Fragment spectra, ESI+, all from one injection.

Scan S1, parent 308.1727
• 70.065 (13) C4H8N+
• 98.060 (11) C5H8NO+
• 125.071 (15) C6H9N2O+
• 166.098 (3)
• 167.118 (23) C9H15N2O+
• 195.113 (100) C10H15N2O2+
• 308.173 (16) C14H22N5O3+ (precursor)
Call: Ion C14H22N5O3+, likely [M+H]+ of C14H21N5O3; structure open. Eluted at 1.8 min.

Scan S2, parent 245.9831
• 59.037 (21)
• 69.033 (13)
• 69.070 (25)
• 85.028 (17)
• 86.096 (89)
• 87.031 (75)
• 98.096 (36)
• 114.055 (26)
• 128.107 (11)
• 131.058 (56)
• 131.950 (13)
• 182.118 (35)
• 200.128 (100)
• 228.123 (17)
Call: No formula scored well. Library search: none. Eluted at 1.4 min.

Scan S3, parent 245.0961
• 55.054 (9) C4H7+
• 72.081 (100) C4H10N+
• 84.044 (53) C4H6NO+
• 118.086 (19) C5H12NO2+
• 130.050 (7) C5H8NO3+
• 156.102 (4)
• 181.097 (5) C9H13N2O2+
• 184.097 (8) C9H14NO3+
Call: Ion C10H17N2O3S+, likely [M+H]+ of C10H16N2O3S; structure open. A better scan would help confirm this. Eluted at 1.7 min.
Candidates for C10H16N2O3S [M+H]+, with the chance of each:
  Cyclo(L-Pro-OMet), C[S+]([O-])CCC1NC(=O)C2CCCN2C1=O: 0.50
  not listed: 0.50

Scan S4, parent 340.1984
• 70.065 (16) C4H8N+
• 84.055 (45) C3H6N3+
• 86.096 (4)
• 98.060 (9) C5H8NO+
• 110.071 (22) C5H8N3+
• 114.066 (5) C4H8N3O+
• 125.071 (10) C6H9N2O+
• 165.102 (20) C9H13N2O+
• 166.096 (3)
• 167.118 (19) C9H15N2O+
• 193.098 (6) C10H13N2O2+
• 195.113 (100) C10H15N2O2+
• 209.128 (15) C11H17N2O2+
• 308.172 (33) C14H22N5O3+
Call: Ion C15H26N5O4+, likely [M+H]+ of C15H25N5O4; structure open. Eluted at 2.3 min.

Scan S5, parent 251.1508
• 82.053 (7)
• 86.096 (13) C5H12N+
• 87.100 (9)
• 110.071 (100) C5H8N3+
• 111.075 (55)
• 112.078 (14)
• 120.081 (18) C8H10N+
• 136.062 (10)
• 137.065 (8)
• 168.066 (5)
• 178.134 (9) C10H16N3+
• 179.137 (7)
• 180.141 (12)
• 225.162 (5)
Call: Tentative composition C12H19N4O2+. Class: Carboxylic acids and derivatives. Eluted at 1.5 min.

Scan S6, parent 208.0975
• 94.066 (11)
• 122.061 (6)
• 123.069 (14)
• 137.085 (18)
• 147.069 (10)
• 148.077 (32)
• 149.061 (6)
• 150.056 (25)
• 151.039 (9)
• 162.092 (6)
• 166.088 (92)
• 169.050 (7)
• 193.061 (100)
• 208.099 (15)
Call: Composition C11H14NO3+; not identified further. A better scan would help confirm this. Eluted at 1.4 min.

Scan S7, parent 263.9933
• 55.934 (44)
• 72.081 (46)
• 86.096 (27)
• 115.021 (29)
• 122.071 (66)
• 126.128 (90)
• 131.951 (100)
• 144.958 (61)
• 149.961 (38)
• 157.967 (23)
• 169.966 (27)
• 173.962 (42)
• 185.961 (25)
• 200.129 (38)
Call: Likely inorganic or metal-containing ion. Eluted at 1.5 min.

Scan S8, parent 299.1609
• 70.065 (19) C4H8N+
• 72.081 (17) C4H10N+
• 136.076 (7) C8H10NO+
• 156.997 (25)
• 167.118 (23) C9H15N2O+
• 168.998 (11)
• 179.118 (100) C10H15N2O+
• 183.014 (9)
• 209.129 (43) C11H17N2O2+
• 213.025 (10)
• 233.130 (22) C13H17N2O2+
• 239.139 (12) C12H19N2O3+
• 263.140 (47) C14H19N2O3+
• 299.162 (21) C14H23N2O5+ (precursor)
Call: Ion C14H23N2O5+, likely [M+H]+ of C14H22N2O5; structure open. Eluted at 2.0 min.

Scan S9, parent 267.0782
• 70.065 (4) C4H8N+
• 81.044 (5) C4H5N2+
• 120.081 (100) C8H10N+
• 122.071 (5)
• 123.079 (11)
• 124.087 (12)
• 151.086 (4) C8H11N2O+
• 151.098 (4)
• 187.917 (23)
• 205.928 (4)
Call: [M+Na]+ of C10H16N2O3S; a weak lead is Cyclo(L-Pro-OMet), C[S+]([O-])CCC1NC(=O)C2CCCN2C1=O or something close to it. Class: Carboxylic acids and derivatives. Another ion of the same compound would help confirm this. Eluted at 1.7 min.

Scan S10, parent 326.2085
• 70.065 (100) C4H8N+
• 86.096 (20) C5H12N+
• 98.060 (7) C5H8NO+
• 116.070 (19) C5H10NO2+
• 183.149 (11) C10H19N2O+
• 211.144 (6) C11H19N2O2+
• 213.124 (50) C10H17N2O3+
Call: [M+H]+ of C16H27N3O4; a weak lead is Ile-Pro-Pro, CCC(C)C(N)C(=O)N1CCCC1C(=O)N1CCCC1C(=O)O or something close to it. Class: Polypeptides. Eluted at 2.1 min.
Candidates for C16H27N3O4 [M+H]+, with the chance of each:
  Ile-Pro-Pro, CCC(C)C(N)C(=O)N1CCCC1C(=O)N1CCCC1C(=O)O: 0.57
  Leu-Pro-Pro, CC(C)CC(N)C(=O)N1CCCC1C(=O)N1CCCC1C(=O)O: 0.13
  not listed: 0.30

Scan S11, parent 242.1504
• 55.054 (3)
• 69.070 (18) C5H9+
• 71.049 (3)
• 84.044 (78) C4H6NO+
• 86.096 (100) C5H12N+
• 98.060 (18) C5H8NO+
• 99.044 (8) C5H7O2+
• 99.080 (4)
• 126.091 (10) C7H12NO+
• 129.066 (25) C5H9N2O2+
• 197.129 (24) C10H17N2O2+
• 225.124 (5) C11H17N2O3+
Call: [M+H]+ of C11H19N3O3; a weak lead is CC(C)CC1NC(=O)C(CCC(N)=O)NC1=O or something close to it. Class: Carboxylic acids and derivatives. Eluted at 2.5 min.
Candidates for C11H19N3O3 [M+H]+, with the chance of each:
  CC(C)CC1NC(=O)C(CCC(N)=O)NC1=O: 0.61
  not listed: 0.39

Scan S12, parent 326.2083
• 70.065 (100) C4H8N+
• 86.096 (20) C5H12N+
• 98.060 (8) C5H8NO+
• 110.071 (3)
• 116.071 (19) C5H10NO2+
• 183.149 (12) C10H19N2O+
• 211.145 (7) C11H19N2O2+
• 213.124 (52) C10H17N2O3+
Call: [M+H]+ of C16H27N3O4; a weak lead is Ile-Pro-Pro, CCC(C)C(N)C(=O)N1CCCC1C(=O)N1CCCC1C(=O)O or something close to it. Class: Polypeptides. Eluted at 2.0 min.
Candidates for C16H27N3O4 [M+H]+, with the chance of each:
  Ile-Pro-Pro, CCC(C)C(N)C(=O)N1CCCC1C(=O)N1CCCC1C(=O)O: 0.57
  Leu-Pro-Pro, CC(C)CC(N)C(=O)N1CCCC1C(=O)N1CCCC1C(=O)O: 0.13
  not listed: 0.30

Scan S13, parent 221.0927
• 72.081 (7)
• 82.029 (5) C4H4NO+
• 84.081 (3)
• 86.096 (3)
• 91.054 (3)
• 94.065 (8) C6H8N+
• 130.065 (85) C9H8N+
• 132.045 (52) C8H6NO+
• 148.076 (4)
• 157.076 (30) C10H9N2+
• 158.038 (3)
• 158.060 (100) C10H8NO+
• 175.087 (78) C10H11N2O+
• 221.093 (4) C11H13N2O3+ (precursor)
Call: [M+H]+ of C11H12N2O3; best candidate, uncertain: Oxindolylalanine, NC(CC1C(=O)Nc2ccccc21)C(=O)O. Eluted at 1.4 min.
Candidates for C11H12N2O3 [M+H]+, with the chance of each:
  Oxindolylalanine, NC(CC1C(=O)Nc2ccccc21)C(=O)O: 0.53
  O=C(O)C1CC2c3ccccc3NOC2N1: 0.04
  2-(3-amino-2-oxo-3,4-dihydro-1H-quinolin-4-yl)acetic acid, NC1C(=O)Nc2ccccc2C1CC(=O)O: 0.04
  O=C(O)C1CC2(O)c3ccccc3NC2N1: 0.03
  not listed: 0.36

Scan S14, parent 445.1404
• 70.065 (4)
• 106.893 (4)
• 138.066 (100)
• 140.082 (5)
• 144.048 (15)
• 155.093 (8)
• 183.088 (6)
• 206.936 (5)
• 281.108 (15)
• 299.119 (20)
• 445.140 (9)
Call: Small ions: 155.093 C6H11N4O+, 138.066 C6H8N3O+. No formula scored well. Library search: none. Eluted at 1.8 min.

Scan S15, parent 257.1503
• 70.065 (8) C4H8N+
• 72.081 (14) C4H10N+
• 82.065 (14) C5H8N+
• 98.096 (85) C6H12N+
• 108.044 (97) C6H6NO+
• 123.056 (9) C6H7N2O+
• 125.071 (100) C6H9N2O+
• 125.107 (8) C7H13N2+
• 144.102 (74) C7H14NO2+
• 150.055 (12)
• 167.082 (18) C8H11N2O2+
• 199.108 (66) C9H15N2O3+
• 239.140 (11) C12H19N2O3+
• 257.150 (46) C12H21N2O4+ (precursor)
Call: Tentative composition C12H21N2O4+. A better scan would help confirm this. Eluted at 1.4 min.

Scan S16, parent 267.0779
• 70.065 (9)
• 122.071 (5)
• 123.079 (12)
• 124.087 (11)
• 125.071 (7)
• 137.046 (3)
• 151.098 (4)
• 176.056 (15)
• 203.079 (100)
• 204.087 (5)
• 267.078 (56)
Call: Tentative composition C15H11N2O3+. Possibly formed in the source. Some main peaks are unassigned, so the spectrum may be mixed. Eluted at 1.5 min.

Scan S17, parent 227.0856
• 55.054 (4)
• 67.054 (5) C5H7+
• 68.049 (9) C4H6N+
• 70.065 (100) C4H8N+
• 81.070 (4) C6H9+
• 84.044 (25) C4H6NO+
• 86.060 (12) C4H8NO+
• 86.096 (21) C5H12N+
• 95.086 (6) C7H11+
• 114.055 (4) C5H8NO2+
• 125.071 (29) C6H9N2O+
• 134.060 (7) C8H8NO+
• 152.071 (10) C8H10NO2+
• 181.098 (4)
Call: Tentative composition C10H15N2O2S+. Eluted at 1.7 min.

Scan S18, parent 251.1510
• 82.052 (11)
• 83.056 (5)
• 86.096 (14) C5H12N+
• 87.100 (9)
• 91.054 (6) C7H7+
• 95.060 (4) C5H7N2+
• 110.071 (100) C5H8N3+
• 111.075 (63)
• 166.061 (5) C7H8N3O2+
• 167.065 (6)
• 178.134 (5) C10H16N3+
• 179.137 (23)
• 224.159 (7)
• 235.128 (4)
Call: Tentative composition C12H19N4O2+. Class: Carboxylic acids and derivatives. Eluted at 2.1 min.

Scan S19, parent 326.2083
• 70.065 (100) C4H8N+
• 86.096 (19) C5H12N+
• 98.060 (6) C5H8NO+
• 116.070 (19) C5H10NO2+
• 183.149 (9) C10H19N2O+
• 211.144 (5) C11H19N2O2+
• 213.124 (49) C10H17N2O3+
Call: [M+H]+ of C16H27N3O4; a weak lead is Ile-Pro-Pro, CCC(C)C(N)C(=O)N1CCCC1C(=O)N1CCCC1C(=O)O or something close to it. Class: Polypeptides. Eluted at 2.2 min.
Candidates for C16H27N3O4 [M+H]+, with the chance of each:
  Ile-Pro-Pro, CCC(C)C(N)C(=O)N1CCCC1C(=O)N1CCCC1C(=O)O: 0.57
  Leu-Pro-Pro, CC(C)CC(N)C(=O)N1CCCC1C(=O)N1CCCC1C(=O)O: 0.13
  not listed: 0.30

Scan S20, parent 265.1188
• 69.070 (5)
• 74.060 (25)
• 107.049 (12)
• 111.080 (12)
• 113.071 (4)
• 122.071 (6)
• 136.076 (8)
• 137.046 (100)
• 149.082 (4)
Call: Tentative composition C13H17N2O4+. Another ion of the same compound would help confirm this. Eluted at 2.1 min.

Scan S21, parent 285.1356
• 72.081 (5) C4H10N+
• 82.052 (10)
• 83.060 (6) C4H7N2+
• 110.071 (100) C5H8N3+
• 114.091 (3)
• 120.081 (26) C8H10N+
• 166.061 (5) C7H8N3O2+
• 212.119 (10) C13H14N3+
• 285.136 (8) C15H17N4O2+ (precursor)
Call: [M+H]+ of C15H16N4O2; a weak lead is CYCLO(-HIS-PHE), O=C1NC(Cc2cnc[nH]2)C(=O)NC1Cc1ccccc1 or something close to it. Class: Carboxylic acids and derivatives. Eluted at 2.4 min.
Candidates, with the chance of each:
  CYCLO(-HIS-PHE), O=C1NC(Cc2cnc[nH]2)C(=O)NC1Cc1ccccc1 as [M+H]+: 0.70
  Phe-his, NC(Cc1ccccc1)C(=O)NC(Cc1cnc[nH]1)C(=O)O as [M+H-H2O]+: 0.09
  not listed: 0.21

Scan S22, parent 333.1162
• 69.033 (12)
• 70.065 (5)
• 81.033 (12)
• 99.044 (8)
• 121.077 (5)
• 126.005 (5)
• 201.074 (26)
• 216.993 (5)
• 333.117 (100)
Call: Mass differences fit C5H8O4 to 201.074. Small ions: 99.044 C5H7O2+, 81.033 C5H5O+, 70.065 C4H8N+, 69.033 C4H5O+. No formula scored well. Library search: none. Eluted at 1.6 min.

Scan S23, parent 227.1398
• 55.054 (19) C4H7+
• 67.054 (19) C5H7+
• 68.049 (33) C4H6N+
• 69.070 (16) C5H9+
• 70.065 (64) C4H8N+
• 81.070 (16) C6H9+
• 86.060 (52) C4H8NO+
• 86.096 (81) C5H12N+
• 95.085 (17) C7H11+
• 110.071 (25)
• 114.055 (15) C5H8NO2+
• 125.071 (100) C6H9N2O+
• 134.060 (15) C8H8NO+
• 152.071 (21) C8H10NO2+
Call: Tentative composition C11H19N2O3+. Eluted at 1.7 min.

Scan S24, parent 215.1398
• 55.054 (16) C4H7+
• 55.934 (10)
• 69.033 (7) C4H5O+
• 70.065 (9) C4H8N+
• 72.081 (100) C4H10N+
• 74.060 (8) C3H8NO+
• 98.060 (37) C5H8NO+
• 114.092 (98) C6H12NO+
• 115.087 (29) C5H11N2O+
• 116.107 (14) C6H14NO+
• 131.118 (30) C6H15N2O+
• 140.107 (14) C8H14NO+
• 157.098 (9) C7H13N2O2+
• 158.118 (12) C8H16NO2+
Call: Ion C10H19N2O3+, likely [M+H]+ of C10H18N2O3; structure open. Class: Carboxylic acids and derivatives. Eluted at 1.8 min.
Candidates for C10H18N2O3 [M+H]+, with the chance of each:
  2-methoxy-N-[3-oxo-3-(pyrrolidin-1-yl)propyl]acetamide, COCC(=O)NCCC(=O)N1CCCC1: 0.12
  not listed: 0.88

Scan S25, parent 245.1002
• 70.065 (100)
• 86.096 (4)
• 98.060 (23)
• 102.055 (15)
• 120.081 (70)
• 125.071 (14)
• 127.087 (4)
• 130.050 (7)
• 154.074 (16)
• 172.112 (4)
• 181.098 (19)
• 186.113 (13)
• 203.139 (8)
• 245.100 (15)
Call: Small ions: 125.071 C6H9N2O+, 120.081 C8H10N+, 102.055 C4H8NO2+, 98.060 C5H8NO+, 70.065 C4H8N+. No formula scored well. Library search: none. Eluted at 1.9 min.

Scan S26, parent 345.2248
• 60.056 (9)
• 70.065 (21) C4H8N+
• 86.096 (34) C5H12N+
• 91.054 (7) C7H7+
• 112.087 (5) C5H10N3+
• 115.087 (6) C5H11N2O+
• 116.071 (13) C5H10NO2+
• 119.049 (6) C8H7O+
• 130.098 (4)
• 136.076 (100) C8H10NO+
• 143.118 (40) C7H15N2O+
• 158.092 (16) C6H12N3O2+
• 175.119 (43) C6H15N4O2+
• 345.225 (12) C14H29N6O4+ (precursor)
Call: [M+H]+ of C14H28N6O4; a weak lead is Gly-Ile-Arg, CCC(C)C(NC(=O)CN)C(=O)NC(CCCN=C(N)N)C(=O)O or something close to it. Class: Polypeptides. Eluted at 2.3 min.

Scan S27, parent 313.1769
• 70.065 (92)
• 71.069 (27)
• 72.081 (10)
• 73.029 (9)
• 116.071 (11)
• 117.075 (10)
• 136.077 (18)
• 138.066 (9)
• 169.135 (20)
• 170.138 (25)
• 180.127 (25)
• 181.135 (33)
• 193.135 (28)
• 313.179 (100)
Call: Mass differences fit C5H8O4 to 181.135. Small ions: 116.071 C5H10NO2+, 73.029 C3H5O2+, 72.081 C4H10N+, 70.065 C4H8N+. No formula scored well. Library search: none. Eluted at 2.4 min.

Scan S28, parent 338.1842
• 68.990 (7)
• 70.065 (9) C4H8N+
• 90.956 (6)
• 98.060 (10) C5H8NO+
• 125.071 (10) C6H9N2O+
• 167.118 (18) C9H15N2O+
• 195.113 (100) C10H15N2O2+
• 259.021 (7)
• 338.184 (17) C15H24N5O4+ (precursor)
Call: Tentative composition C15H24N5O4+. Eluted at 1.4 min.

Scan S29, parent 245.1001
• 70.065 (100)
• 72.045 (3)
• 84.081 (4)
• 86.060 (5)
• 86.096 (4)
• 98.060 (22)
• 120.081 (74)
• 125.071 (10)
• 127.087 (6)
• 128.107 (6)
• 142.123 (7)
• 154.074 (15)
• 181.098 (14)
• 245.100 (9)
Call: Small ions: 127.087 C6H11N2O+, 125.071 C6H9N2O+, 120.081 C8H10N+, 98.060 C5H8NO+, 70.065 C4H8N+. No formula scored well. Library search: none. Eluted at 2.0 min.

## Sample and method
Organism or sample type: Burkholderia
Mass spectrometer: Orbitrap ID-X
Preparation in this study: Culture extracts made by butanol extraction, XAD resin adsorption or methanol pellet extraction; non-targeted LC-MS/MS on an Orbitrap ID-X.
Sample metadata: method: Orbitrap ID-X LC-MS/MS; extract: butanol; medium: M20
Project: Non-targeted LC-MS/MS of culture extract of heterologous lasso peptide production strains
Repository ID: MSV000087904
